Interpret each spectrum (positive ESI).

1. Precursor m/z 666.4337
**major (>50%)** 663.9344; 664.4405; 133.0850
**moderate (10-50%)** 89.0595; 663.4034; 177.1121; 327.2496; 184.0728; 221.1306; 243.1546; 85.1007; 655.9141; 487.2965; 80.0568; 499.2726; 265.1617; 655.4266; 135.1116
Best ion formula, uncertain: C33H65NO10P+. Retention time: 6.0 min.

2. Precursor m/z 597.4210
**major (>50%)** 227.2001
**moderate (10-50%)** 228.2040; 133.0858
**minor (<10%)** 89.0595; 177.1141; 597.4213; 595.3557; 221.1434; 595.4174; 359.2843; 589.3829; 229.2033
Likely formula C30H60O11 ([M+H]+, ion C30H61O11+). A better scan would help confirm this. Retention time: 6.1 min.
Ranked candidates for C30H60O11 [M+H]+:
CCCCCCCCCCCC(=O)OCCOCCOCCOCCOCCOCCOCCOCCOCCO, p=0.15
not listed, p=0.85
Assigned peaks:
597.4213: C30H61O11+ precursor
227.2001: C14H27O2+
89.0595: C4H9O2+

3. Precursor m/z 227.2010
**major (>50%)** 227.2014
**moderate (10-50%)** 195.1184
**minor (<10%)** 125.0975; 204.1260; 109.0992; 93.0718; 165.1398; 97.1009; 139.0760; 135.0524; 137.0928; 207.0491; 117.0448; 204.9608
Best ion formula, uncertain: C14H27O2+. This spectrum alone may not be enough to confirm it. Retention time: 6.2 min.

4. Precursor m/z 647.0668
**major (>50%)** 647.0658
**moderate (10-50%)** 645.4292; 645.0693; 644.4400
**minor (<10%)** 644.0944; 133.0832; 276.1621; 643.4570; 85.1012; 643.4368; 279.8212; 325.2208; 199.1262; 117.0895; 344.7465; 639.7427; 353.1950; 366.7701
By mass alone: 85.1012 C6H13+. No formula scored well. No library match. Retention time: 7.2 min.

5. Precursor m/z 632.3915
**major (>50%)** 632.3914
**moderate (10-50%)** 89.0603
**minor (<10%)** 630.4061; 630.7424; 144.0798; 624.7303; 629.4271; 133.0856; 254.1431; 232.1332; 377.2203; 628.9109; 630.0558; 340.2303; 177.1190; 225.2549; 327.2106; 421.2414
By mass alone: 89.0603 C4H9O2+. Often a marker: 89.0603 (polyethylene glycol unit); isomers are possible. No formula scored well. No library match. Retention time: 7.2 min.

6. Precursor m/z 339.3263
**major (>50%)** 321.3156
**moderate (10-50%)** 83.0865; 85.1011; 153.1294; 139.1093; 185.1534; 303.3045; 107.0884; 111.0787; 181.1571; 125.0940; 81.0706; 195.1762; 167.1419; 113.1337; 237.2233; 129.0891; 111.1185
Ion formula C22H43O2+; adduct and structure open. Retention time: 7.5 min.

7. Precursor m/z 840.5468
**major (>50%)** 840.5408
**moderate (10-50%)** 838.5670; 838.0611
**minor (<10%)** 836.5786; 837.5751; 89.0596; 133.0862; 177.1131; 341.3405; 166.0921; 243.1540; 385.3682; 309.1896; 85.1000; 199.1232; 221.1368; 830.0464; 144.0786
By mass alone: 89.0596 C4H9O2+. Often a marker: 89.0596 (polyethylene glycol unit); isomers are possible. No formula scored well. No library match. Retention time: 7.8 min.

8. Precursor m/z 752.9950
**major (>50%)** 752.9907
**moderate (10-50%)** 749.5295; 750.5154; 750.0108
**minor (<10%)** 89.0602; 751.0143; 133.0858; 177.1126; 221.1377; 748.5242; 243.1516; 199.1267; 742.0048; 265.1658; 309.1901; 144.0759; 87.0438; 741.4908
By mass alone: 89.0602 C4H9O2+. Often a marker: 89.0602 (polyethylene glycol unit); isomers are possible. No formula scored well. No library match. Retention time: 7.9 min.

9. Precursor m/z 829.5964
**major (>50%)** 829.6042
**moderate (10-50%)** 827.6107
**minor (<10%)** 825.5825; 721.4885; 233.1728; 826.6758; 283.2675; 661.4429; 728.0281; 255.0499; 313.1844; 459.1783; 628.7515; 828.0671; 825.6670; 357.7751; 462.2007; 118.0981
By mass alone: 118.0981 C4H12N3O+. No formula scored well. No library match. Retention time: 9.2 min.

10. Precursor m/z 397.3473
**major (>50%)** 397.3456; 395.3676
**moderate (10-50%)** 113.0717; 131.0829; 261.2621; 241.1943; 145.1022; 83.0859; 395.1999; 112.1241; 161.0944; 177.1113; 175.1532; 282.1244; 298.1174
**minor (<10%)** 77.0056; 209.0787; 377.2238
Best ion formula, uncertain: C28H45O+. A better scan would help confirm this. Retention time: 9.2 min.

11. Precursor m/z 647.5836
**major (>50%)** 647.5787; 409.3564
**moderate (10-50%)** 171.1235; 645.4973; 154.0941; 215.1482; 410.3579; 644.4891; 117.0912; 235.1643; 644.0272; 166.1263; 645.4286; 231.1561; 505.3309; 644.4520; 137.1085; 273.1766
By mass alone: 171.1235 C7H15N4O+, 117.0912 C6H13O2+. No formula scored well. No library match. Retention time: 9.4 min.

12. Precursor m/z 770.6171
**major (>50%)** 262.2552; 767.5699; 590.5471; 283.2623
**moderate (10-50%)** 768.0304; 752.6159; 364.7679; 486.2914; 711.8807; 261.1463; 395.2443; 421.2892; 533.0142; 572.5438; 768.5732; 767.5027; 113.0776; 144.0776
Best ion formula, uncertain: C44H84NO9+. A better scan would help confirm this. Retention time: 9.4 min.

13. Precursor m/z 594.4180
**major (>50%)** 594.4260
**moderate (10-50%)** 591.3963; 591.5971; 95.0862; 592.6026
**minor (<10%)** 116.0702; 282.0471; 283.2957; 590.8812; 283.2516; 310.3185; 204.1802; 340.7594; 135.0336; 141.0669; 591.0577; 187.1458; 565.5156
By mass alone: 116.0702 C5H10NO2+, 95.0862 C7H11+. No formula scored well. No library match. Retention time: 9.7 min.

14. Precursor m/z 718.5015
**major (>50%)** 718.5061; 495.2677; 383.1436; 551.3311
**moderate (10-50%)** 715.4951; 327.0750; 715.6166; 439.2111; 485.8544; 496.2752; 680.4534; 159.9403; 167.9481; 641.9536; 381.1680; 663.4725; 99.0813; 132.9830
Best ion formula, uncertain: C38H73NO9P+. Retention time: 10.0 min.
